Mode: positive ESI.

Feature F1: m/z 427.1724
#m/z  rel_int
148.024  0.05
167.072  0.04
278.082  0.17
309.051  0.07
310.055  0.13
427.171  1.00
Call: Tentative composition C24H27O7+. This scan alone may not settle the call. It comes off at 337 s.

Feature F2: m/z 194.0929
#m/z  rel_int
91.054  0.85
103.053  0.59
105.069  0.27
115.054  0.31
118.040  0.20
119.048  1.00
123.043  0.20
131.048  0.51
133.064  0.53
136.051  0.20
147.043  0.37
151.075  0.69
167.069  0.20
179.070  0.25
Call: Tentative composition C9H12N3O2+. This spectrum alone may not be enough to confirm it. It comes off at 350 s.
Peak assignments: 91.054 = C7H7+; 103.053 = C8H7+ (CH5N3O2 lost); 105.069 = C8H9+ (CH3N3O2 lost); 118.040 = C6H4N3+ (C3H8O2 lost); 119.048 = C8H7O+ (CH5N3O lost); 123.043 = C7H7O2+ (C2H5N3 lost); 167.069 = C7H9N3O2+•
Possible structures for C9H11N3O2 [M+H]+ (probability): CC(=O)Nc1cccc(NC(C)=O)n1: 10%; something else: 90%

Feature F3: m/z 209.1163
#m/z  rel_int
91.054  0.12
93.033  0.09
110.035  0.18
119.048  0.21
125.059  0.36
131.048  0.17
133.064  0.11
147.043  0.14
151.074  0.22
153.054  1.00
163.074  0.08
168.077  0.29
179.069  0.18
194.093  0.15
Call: Composition C12H17O3+; not identified further. It comes off at 350 s.
Peak assignments: 91.054 = C7H7+; 93.033 = C6H5O+; 110.035 = C6H6O2+•; 119.048 = C8H7O+ (C4H10O2 lost); 125.059 = C7H9O2+ (C5H8O lost); 131.048 = C9H7O+ (C3H10O2 lost); 133.064 = C9H9O+ (C3H8O2 lost); 147.043 = C9H7O2+ (C3H10O lost); 151.074 = C9H11O2+ (C3H6O lost); 153.054 = C8H9O3+ (C4H8 lost); 163.074 = C10H11O2+ (C2H6O lost); 168.077 = C9H12O3+•; 179.069 = C10H11O3+ (C2H6 lost); 194.093 = C11H14O3+•

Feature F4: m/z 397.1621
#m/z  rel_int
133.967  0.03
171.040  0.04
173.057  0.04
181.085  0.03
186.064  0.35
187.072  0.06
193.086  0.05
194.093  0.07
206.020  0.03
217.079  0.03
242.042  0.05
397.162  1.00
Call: Tentative composition C21H26NaO6+. It comes off at 355 s.
Peak assignments: 171.040 = C9H8NaO2+; 173.057 = C9H10NaO2+; 181.085 = C10H13O3+; 186.064 = C10H11NaO2+•; 187.072 = C10H12NaO2+; 193.086 = C11H13O3+; 194.093 = C11H14O3+•; 397.162 = precursor
Possible structures for C21H26O6 [M+Na]+ (probability): CC=Cc1ccc(OC(C)C(O)c2cc(OC)c(O)c(OC)c2)c(OC)c1: 17%; C=CCc1ccc(OC(CO)C(O)c2ccc(OC)c(OC)c2)c(OC)c1: 8%; CC=Cc1ccc(OC(C)C(O)c2cc(O)c(OC)c(OC)c2)c(OC)c1: 7%; something else: 68%

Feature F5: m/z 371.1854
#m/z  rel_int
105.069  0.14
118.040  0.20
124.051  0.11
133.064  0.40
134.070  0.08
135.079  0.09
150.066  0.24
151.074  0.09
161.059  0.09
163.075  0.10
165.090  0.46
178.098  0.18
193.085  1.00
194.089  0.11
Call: Tentatively C=CCc1cc(OC)c(OC(C)C(O)c2ccc(OC)c(OC)c2)c(OC)c1 (C22H28O6, [M+H-H2O]+). It comes off at 398 s.
Peak assignments: 105.069 = C8H9+; 118.040 = C8H6O+•; 124.051 = C7H8O2+•; 133.064 = C9H9O+; 135.079 = C9H11O+; 150.066 = C9H10O2+•; 151.074 = C9H11O2+; 161.059 = C10H9O2+; 163.075 = C10H11O2+; 165.090 = C10H13O2+; 178.098 = C11H14O2+•; 193.085 = C11H13O3+
Possible structures for C22H28O6 [M+H-H2O]+ (probability): C=CCc1cc(OC)c(OC(C)C(O)c2ccc(OC)c(OC)c2)c(OC)c1: 56%; C=CCc1cc(OC)c(OC(C)C(OC)c2ccc(O)c(OC)c2)c(OC)c1: 11%; something else: 33%

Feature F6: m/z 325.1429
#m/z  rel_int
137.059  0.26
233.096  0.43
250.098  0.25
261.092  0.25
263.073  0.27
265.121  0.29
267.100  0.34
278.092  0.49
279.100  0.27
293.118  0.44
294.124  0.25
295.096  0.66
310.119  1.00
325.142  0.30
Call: Tentative composition C20H21O4+. This scan alone may not settle the call. It comes off at 373 s.
Peak assignments: 137.059 = C8H9O2+; 233.096 = C17H13O+ (C3H8O3 lost); 250.098 = C17H14O2+•; 265.121 = C18H17O2+ (C2H4O2 lost); 267.100 = C17H15O3+ (C3H6O lost); 278.092 = C18H14O3+•; 279.100 = C18H15O3+ (C2H6O lost); 294.124 = C19H18O3+•; 295.096 = C18H15O4+ (C2H6 lost); 310.119 = C19H18O4+•; 325.142 = precursor

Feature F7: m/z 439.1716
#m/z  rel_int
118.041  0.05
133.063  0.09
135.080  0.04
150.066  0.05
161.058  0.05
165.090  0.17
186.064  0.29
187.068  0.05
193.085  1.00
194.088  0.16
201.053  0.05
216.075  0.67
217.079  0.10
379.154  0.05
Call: Tentatively C=CCc1cc(OC)c(OC(C)C(OC(C)=O)c2ccc(O)c(OC)c2)c(OC)c1 or a related isomer (C23H28O7, [M+Na]+). It comes off at 388 s.
Peak assignments: 133.063 = C9H9O+; 135.080 = C9H11O+; 161.058 = C10H9O2+; 165.090 = C10H13O2+; 186.064 = C10H11NaO2+•; 193.085 = C11H13O3+; 201.053 = C12H9O3+; 216.075 = C11H13NaO3+•; 379.154 = C23H23O5+ (H5NaO2 lost)
Possible structures for C23H28O7 [M+Na]+ (probability): C=CCc1cc(OC)c(OC(C)C(OC(C)=O)c2ccc(O)c(OC)c2)c(OC)c1: 36%; something else: 64%

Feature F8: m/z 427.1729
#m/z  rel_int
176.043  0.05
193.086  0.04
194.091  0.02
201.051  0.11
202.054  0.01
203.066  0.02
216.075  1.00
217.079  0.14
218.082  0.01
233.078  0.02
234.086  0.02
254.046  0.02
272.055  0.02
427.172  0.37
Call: Likely formula C22H28O7 ([M+Na]+, ion C22H28NaO7+). It comes off at 367 s.
Peak assignments: 193.086 = C11H13O3+; 201.051 = C10H10NaO3+; 216.075 = C11H13NaO3+•; 427.172 = precursor
Possible structures for C22H28O7 [M+Na]+ (probability): C=CCc1cc(OC)c(OC(C)C(O)c2cc(OC)c(O)c(OC)c2)c(OC)c1: 17%; C=CCc1cc(OC)c(OC(C)C(O)c2cc(O)c(OC)c(OC)c2)c(OC)c1: 12%; something else: 71%

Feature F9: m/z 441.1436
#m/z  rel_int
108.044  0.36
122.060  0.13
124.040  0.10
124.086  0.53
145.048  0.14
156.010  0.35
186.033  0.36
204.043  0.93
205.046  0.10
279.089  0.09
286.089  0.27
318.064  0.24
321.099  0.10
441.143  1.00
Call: [M+H]+ of C18H24N4O7S, probably Cc1cc(C)nc(NS(=O)(=O)c2ccc(NC3OC(CO)C(O)C(O)C3O)cc2)n1. It comes off at 66 s.
Peak assignments: 108.044 = C6H6NO+; 122.060 = C7H8NO+; 124.040 = C6H6NO2+; 124.086 = C6H10N3+; 145.048 = C6H9O4+; 156.010 = C6H6NO2S+; 279.089 = C12H15N4O2S+; 318.064 = C12H16NO7S+; 441.143 = precursor
Possible structures for C18H24N4O7S [M+H]+ (probability): Cc1cc(C)nc(NS(=O)(=O)c2ccc(NC3OC(CO)C(O)C(O)C3O)cc2)n1: 75%; something else: 25%

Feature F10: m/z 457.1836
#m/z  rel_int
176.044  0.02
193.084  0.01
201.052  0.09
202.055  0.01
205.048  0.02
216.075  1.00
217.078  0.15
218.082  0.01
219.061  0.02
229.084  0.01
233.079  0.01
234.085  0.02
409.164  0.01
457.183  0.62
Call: Tentative composition C23H30NaO8+. It comes off at 346 s.
Peak assignments: 201.052 = C10H10NaO3+; 216.075 = C11H13NaO3+•; 457.183 = precursor
Possible structures for C23H30O8 [M+Na]+ (probability): C=CCc1cc(OC)c(OC(c2cc(OC)c(OC)c(OC)c2)C(O)CO)c(OC)c1: 14%; C=CCc1cc(OC)c(OC(C)C(O)c2cc(OC)c(OC)c(OC)c2O)c(OC)c1 (in silico): 4%; C=CCc1cc(OC)c(OC(CO)C(O)c2cc(OC)c(OC)c(OC)c2)c(OC)c1: 3%; something else: 79%

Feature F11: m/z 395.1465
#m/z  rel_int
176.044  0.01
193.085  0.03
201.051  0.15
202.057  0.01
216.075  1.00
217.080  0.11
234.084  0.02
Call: Tentatively C=CCc1cc(OC)c(OC(C)C(O)c2ccc3c(c2)OCO3)c(OC)c1 or a related isomer (C21H24O6, [M+Na]+). It comes off at 377 s.
Peak assignments: 201.051 = C10H10NaO3+; 216.075 = C11H13NaO3+•
Possible structures for C21H24O6 [M+Na]+ (probability): C=CCc1cc(OC)c(OC(C)C(O)c2ccc3c(c2)OCO3)c(OC)c1: 40%; something else: 60%

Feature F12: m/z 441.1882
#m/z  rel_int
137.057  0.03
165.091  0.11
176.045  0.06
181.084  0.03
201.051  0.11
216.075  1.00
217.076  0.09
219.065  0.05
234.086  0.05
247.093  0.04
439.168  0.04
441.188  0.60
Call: Tentatively C=CCc1cc(OC)c(OC(C)C(O)c2cc(OC)c(OC)c(OC)c2)c(OC)c1 (C23H30O7, [M+Na]+). It comes off at 382 s.
Peak assignments: 165.091 = C10H13O2+; 201.051 = C10H10NaO3+; 216.075 = C11H13NaO3+•; 219.065 = C12H11O4+; 441.188 = precursor
Possible structures for C23H30O7 [M+Na]+ (probability): C=CCc1cc(OC)c(OC(C)C(O)c2cc(OC)c(OC)c(OC)c2)c(OC)c1: 63%; something else: 37%

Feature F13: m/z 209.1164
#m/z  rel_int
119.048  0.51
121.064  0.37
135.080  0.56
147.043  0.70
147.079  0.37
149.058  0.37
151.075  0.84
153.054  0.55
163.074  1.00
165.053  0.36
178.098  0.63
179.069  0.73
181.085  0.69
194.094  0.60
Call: Likely formula C12H16O3 ([M+H]+, ion C12H17O3+). It comes off at 339 s.
Peak assignments: 119.048 = C8H7O+ (C4H10O2 lost); 121.064 = C8H9O+ (C4H8O2 lost); 135.080 = C9H11O+ (C3H6O2 lost); 147.043 = C9H7O2+ (C3H10O lost); 147.079 = C10H11O+ (C2H6O2 lost); 149.058 = C9H9O2+ (C3H8O lost); 151.075 = C9H11O2+ (C3H6O lost); 153.054 = C8H9O3+ (C4H8 lost); 163.074 = C10H11O2+ (C2H6O lost); 165.053 = C9H9O3+ (C3H8 lost); 178.098 = C11H14O2+•; 179.069 = C10H11O3+ (C2H6 lost); 181.085 = C10H13O3+ (C2H4 lost); 194.094 = C11H14O3+•
Possible structures for C12H16O3 [M+H]+ (probability): Isoelemicin, CC=Cc1cc(OC)c(OC)c(OC)c1: 25%; alpha-Asarone, CC=Cc1cc(OC)c(OC)cc1OC: 17%; something else: 58%

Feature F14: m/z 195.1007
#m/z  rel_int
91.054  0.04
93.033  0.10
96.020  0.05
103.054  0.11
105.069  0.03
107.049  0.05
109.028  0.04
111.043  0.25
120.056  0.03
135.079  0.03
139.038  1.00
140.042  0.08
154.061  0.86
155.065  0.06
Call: Composition C11H15O3+; not identified further. It comes off at 307 s.
Peak assignments: 91.054 = C7H7+; 93.033 = C6H5O+; 103.054 = C8H7+ (C3H8O3 lost); 107.049 = C7H7O+ (C4H8O2 lost); 109.028 = C6H5O2+ (C5H10O lost); 111.043 = C6H7O2+ (C5H8O lost); 139.038 = C7H7O3+ (C4H8 lost); 154.061 = C8H10O3+•

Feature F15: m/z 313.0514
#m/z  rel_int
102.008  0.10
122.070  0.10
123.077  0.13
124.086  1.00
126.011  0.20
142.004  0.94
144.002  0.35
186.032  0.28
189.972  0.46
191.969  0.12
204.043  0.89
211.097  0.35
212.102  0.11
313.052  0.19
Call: Tentatively Cc1cc(C)nc(NS(=O)(=O)c2ccc(N)c(Cl)c2)n1 (C12H13ClN4O2S, [M+H]+). It comes off at 254 s.
Peak assignments: 122.070 = C6H8N3+; 124.086 = C6H10N3+; 142.004 = C6H5ClNO+; 186.032 = C6H8N3O2S+; 189.972 = C6H5ClNO2S+; 204.043 = C11H9ClN2+•; 211.097 = C12H11N4+; 313.052 = precursor
Possible structures for C12H13ClN4O2S [M+H]+ (probability): Cc1cc(C)nc(NS(=O)(=O)c2ccc(N)c(Cl)c2)n1: 65%; Cc1cc(C)nc(NS(=O)(=O)c2ccc(N)cc2Cl)n1: 5%; something else: 30%

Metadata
Source given for the study: food metagenome
Mass spectrometer: maXis
Run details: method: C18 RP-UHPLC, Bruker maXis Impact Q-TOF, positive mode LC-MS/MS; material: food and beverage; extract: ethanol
Study: Global Foodomics dataset 3500
